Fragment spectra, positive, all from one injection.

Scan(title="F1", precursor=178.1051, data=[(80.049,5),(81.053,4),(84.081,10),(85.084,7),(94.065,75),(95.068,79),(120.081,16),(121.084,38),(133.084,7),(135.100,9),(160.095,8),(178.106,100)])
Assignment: Ion formula C10H13N2O+; adduct and structure open. The selected precursor is its M+1 isotope peak. Elutes at 24 s.

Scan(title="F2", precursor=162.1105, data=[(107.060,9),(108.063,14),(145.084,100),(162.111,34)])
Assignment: Ion formula C10H13N2+; adduct and structure open. The selected precursor is its M+1 isotope peak. Elutes at 22 s.

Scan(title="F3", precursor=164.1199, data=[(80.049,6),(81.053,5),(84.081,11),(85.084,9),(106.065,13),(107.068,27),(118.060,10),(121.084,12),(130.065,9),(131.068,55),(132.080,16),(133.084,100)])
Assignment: Small ions: 132.080 C9H10N+, 106.065 C7H8N+, 84.081 C5H10N+, 80.049 C5H6N+. No confident formula. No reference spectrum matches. Elutes at 27 s.

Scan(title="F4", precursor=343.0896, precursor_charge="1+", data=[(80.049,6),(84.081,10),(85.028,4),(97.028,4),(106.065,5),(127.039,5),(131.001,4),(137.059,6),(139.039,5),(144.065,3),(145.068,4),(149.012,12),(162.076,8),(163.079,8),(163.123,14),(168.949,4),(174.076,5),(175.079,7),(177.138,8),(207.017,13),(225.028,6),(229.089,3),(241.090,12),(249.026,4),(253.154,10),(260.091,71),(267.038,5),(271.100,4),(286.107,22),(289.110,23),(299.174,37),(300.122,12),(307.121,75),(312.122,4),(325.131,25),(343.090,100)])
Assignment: Small ions: 174.076 C7H12NO4+, 162.076 C6H12NO4+, 139.039 C7H7O3+, 137.059 C8H9O2+, 127.039 C6H7O3+, 106.065 C7H8N+, 97.028 C5H5O2+, 84.081 C5H10N+, 80.049 C5H6N+. No confident formula. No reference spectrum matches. Elutes at 19 s.

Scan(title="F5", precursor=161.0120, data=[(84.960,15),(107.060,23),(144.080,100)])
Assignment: Likely calcium adduct ion: CaC4H9O4+. This scan alone may not settle the call. (p = 0.77). Elutes at 22 s.

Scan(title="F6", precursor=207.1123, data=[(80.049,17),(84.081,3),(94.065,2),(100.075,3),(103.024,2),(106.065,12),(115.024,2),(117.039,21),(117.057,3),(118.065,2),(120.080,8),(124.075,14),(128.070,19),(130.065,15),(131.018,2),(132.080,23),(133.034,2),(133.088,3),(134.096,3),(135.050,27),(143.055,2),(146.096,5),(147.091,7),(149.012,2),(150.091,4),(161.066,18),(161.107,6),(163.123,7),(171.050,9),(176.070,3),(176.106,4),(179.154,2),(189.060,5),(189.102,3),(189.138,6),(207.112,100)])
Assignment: C11H15N2O2+; most likely C11H14N2O2 as [M+H]+. No structure assigned. (p = 0.82). Elutes at 23 s.
Fragment ions: m/z 80.049 C5H6N+ | m/z 84.081 C5H10N+ | m/z 94.065 C6H8N+ | m/z 100.075 C5H10NO+ | m/z 106.065 C7H8N+ | m/z 117.057 C8H7N+• | m/z 118.065 C8H8N+ | m/z 120.080 C8H10N+ | m/z 124.075 C7H10NO+ | m/z 128.070 C6H10NO2+ | m/z 130.065 C9H8N+ | m/z 132.080 C9H10N+ | m/z 134.096 C9H12N+ | m/z 146.096 C10H12N+ | m/z 147.091 C9H11N2+ | m/z 150.091 C9H12NO+ | m/z 161.107 C10H13N2+ | m/z 163.123 C10H15N2+ | m/z 176.070 C10H10NO2+ | m/z 189.102 C11H13N2O+ | m/z 207.112 C11H15N2O2+ precursor

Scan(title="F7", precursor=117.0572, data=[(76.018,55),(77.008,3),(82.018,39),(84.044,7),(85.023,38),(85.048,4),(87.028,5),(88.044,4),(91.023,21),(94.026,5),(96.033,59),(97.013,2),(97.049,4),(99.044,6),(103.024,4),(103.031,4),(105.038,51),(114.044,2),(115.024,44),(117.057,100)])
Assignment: No confident formula. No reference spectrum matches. Elutes at 25 s.

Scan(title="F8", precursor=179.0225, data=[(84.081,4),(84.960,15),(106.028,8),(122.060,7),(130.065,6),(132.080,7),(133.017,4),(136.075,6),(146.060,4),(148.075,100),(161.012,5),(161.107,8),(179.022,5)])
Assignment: No confident formula. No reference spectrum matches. Elutes at 25 s.

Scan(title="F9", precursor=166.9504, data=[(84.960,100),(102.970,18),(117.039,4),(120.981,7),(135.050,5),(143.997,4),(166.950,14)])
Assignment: Reads as inorganic or metal-containing ion. (p = 0.80). Elutes at 18 s.

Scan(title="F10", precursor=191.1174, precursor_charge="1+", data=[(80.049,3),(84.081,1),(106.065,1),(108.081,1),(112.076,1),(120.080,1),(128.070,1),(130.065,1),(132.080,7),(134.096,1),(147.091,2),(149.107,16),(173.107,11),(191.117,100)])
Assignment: Tentatively N-Acetylnornicotine, CC(=O)N1CCCC1c1cccnc1 (C11H14N2O, [M+H]+). Likely class: Pyridines and derivatives. (p = 0.67). Elutes at 26 s.
Fragment ions: m/z 80.049 C5H6N+ | m/z 84.081 C5H10N+ | m/z 106.065 C7H8N+ | m/z 108.081 C7H10N+ | m/z 112.076 C6H10NO+ | m/z 120.080 C8H10N+ | m/z 130.065 C9H8N+ | m/z 132.080 C9H10N+ | m/z 134.096 C9H12N+ | m/z 147.091 C9H11N2+ | m/z 149.107 C9H13N2+ | m/z 173.107 C11H13N2+ | m/z 191.117 C11H15N2O+ precursor
Candidates for C11H14N2O [M+H]+, with the chance of each: N-Acetylnornicotine, CC(=O)N1CCCC1c1cccnc1: 67% | other: 33%

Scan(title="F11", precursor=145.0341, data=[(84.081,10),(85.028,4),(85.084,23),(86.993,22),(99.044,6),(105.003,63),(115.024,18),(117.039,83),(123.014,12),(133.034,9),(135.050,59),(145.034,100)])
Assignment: Likely magnesium adduct ion: MgC4H9O4+. (p = 0.58). Elutes at 20 s.

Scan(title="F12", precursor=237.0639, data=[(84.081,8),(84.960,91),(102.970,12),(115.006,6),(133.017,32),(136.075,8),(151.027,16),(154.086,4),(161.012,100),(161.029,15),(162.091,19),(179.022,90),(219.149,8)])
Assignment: Likely calcium adduct ion: CaC7H17O6+. (p = 0.95). Elutes at 21 s.

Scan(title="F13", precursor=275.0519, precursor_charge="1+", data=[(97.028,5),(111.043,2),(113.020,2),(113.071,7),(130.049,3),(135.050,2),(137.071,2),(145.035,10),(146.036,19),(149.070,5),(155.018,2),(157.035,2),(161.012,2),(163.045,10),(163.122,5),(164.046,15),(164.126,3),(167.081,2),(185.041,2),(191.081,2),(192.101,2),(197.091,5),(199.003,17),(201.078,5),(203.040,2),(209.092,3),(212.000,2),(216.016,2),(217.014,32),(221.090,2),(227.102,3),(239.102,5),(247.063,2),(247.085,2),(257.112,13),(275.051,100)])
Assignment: Small ions: 167.081 C8H11N2O2+, 137.071 C7H9N2O+, 130.049 C5H8NO3+, 113.071 C5H9N2O+, 111.043 C6H7O2+, 97.028 C5H5O2+. No confident formula. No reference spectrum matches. Elutes at 19 s.

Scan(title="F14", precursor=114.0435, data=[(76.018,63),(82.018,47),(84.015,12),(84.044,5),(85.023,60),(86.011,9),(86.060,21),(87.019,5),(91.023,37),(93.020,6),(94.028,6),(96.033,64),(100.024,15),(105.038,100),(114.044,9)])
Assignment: Neutral losses: H2O to 96.033, CH4O to 82.018. No confident formula. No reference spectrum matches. Elutes at 22 s.

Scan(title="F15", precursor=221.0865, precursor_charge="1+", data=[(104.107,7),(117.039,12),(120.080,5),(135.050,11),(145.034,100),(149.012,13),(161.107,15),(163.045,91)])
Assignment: Small ions: 161.107 C10H13N2+, 120.080 C8H10N+. No confident formula. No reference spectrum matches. Elutes at 19 s.

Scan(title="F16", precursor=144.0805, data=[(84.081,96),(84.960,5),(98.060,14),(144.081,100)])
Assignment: Ion formula C10H10N+; adduct and structure open. Elutes at 22 s.

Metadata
Acquired on: Q Exactive
Sample: extract: methanol-water (1:1); run type: standard; material: tobacco stain extract; method: C18 reverse phase, ESI positive, Q Exactive
Data set: phase2 1000 teeth
Repository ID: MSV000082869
